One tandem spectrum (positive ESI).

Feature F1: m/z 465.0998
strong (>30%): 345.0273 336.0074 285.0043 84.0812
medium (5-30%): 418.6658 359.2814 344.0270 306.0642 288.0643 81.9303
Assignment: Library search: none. Candidate ion formulas, none certain: C19H22N4O6PS+ 0.08. By mass alone: 84.0812 C5H10N+. Elutes at 0.3 min.

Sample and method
Organism: Mus musculus
MS platform: Q Exactive
Material: liver
Method: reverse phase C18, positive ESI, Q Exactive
Extract: methanol-water (1:1)
Study: ABX 3D Mouse Plates 1-16
